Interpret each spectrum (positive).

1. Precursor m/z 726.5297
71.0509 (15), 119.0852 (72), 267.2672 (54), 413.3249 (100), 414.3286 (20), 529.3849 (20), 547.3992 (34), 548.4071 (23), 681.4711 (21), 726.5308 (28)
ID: Small ions: 119.0852 C9H11+. Retention time: 20.3 min.

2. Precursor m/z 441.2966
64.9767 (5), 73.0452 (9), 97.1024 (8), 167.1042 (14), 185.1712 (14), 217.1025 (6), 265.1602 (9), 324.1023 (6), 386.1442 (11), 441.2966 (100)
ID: [M+Na]+ of C26H42O4; a weak lead is Diisononyl phthalate, CC(C)CCCCCCOC(=O)c1ccccc1C(=O)OCCCCCCC(C)C or something close to it. Retention time: 20.3 min.

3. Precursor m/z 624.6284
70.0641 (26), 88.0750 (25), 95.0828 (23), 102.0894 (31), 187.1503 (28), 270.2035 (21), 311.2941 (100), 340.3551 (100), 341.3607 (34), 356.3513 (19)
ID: Best ion formula, uncertain: C40H82NO3+. Retention time: 20.5 min.

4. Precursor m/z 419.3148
57.0702 (46, C4H9+), 58.0721 (4), 71.0856 (100, C5H11+), 72.0882 (8), 85.1010 (52, C6H13+), 86.1044 (4), 149.0226 (96, C8H5O3+), 150.0273 (10), 167.0329 (4)
ID: C26H43O4+; most likely C26H42O4 as [M+H]+. No structure assigned. Class: Benzene and substituted derivatives. A better scan would help confirm this. Confidence 0.91. Retention time: 20.5 min.
Possible structures for C26H42O4 [M+H]+ (probability): Diisononyl phthalate, CC(C)CCCCCCOC(=O)c1ccccc1C(=O)OCCCCCCC(C)C 0.13; Octyl decyl phthalate, CCCCCCCCCCOC(=O)c1ccccc1C(=O)OCCCCCCCC 0.09; Dinonyl phthalate, CCCCCCCCCOC(=O)c1ccccc1C(=O)OCCCCCCCCC 0.04; 1-O-heptyl 2-O-undecyl benzene-1,2-dicarboxylate, CCCCCCCCCCCOC(=O)c1ccccc1C(=O)OCCCCCCC 0.03; something else 0.71

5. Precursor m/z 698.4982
119.0852 (100, C9H11+), 120.0886 (8), 135.0793 (3), 413.3240 (3), 547.3961 (4), 681.4714 (24, C42H65O7+ (loss of NH3)), 682.4736 (15), 683.4786 (4)
ID: C42H68NO7+; most likely C42H64O7 as [M+NH4]+. No structure assigned. Confidence 0.72. Retention time: 20.6 min.
Possible structures for C42H64O7 [M+NH4]+ (probability): CCCCCCCCCCCCCCCCCC(=O)OCC(O)C1OC(c2ccc(C)c(C)c2)OC2COC(c3ccc(C)c(C)c3)OC21 0.33; something else 0.67

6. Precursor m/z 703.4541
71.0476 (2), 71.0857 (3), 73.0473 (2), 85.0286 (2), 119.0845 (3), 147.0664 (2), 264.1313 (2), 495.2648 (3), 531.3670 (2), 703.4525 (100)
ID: Best ion formula, uncertain: C42H64NaO7+. This ion alone may not settle the call. Retention time: 20.6 min.

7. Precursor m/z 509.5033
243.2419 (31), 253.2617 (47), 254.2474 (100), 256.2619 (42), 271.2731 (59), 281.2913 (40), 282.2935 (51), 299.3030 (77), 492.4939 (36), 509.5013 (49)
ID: Not annotated. Retention time: 20.8 min.

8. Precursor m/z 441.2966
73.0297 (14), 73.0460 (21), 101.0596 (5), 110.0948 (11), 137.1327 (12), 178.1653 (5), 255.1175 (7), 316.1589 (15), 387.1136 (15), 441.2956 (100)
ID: Best ion formula, uncertain: C26H42NaO4+. Retention time: 20.9 min.

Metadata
Organism: Tolypocladium inflatum
MS platform: 6545 Q-TOF LC/MS
Preparation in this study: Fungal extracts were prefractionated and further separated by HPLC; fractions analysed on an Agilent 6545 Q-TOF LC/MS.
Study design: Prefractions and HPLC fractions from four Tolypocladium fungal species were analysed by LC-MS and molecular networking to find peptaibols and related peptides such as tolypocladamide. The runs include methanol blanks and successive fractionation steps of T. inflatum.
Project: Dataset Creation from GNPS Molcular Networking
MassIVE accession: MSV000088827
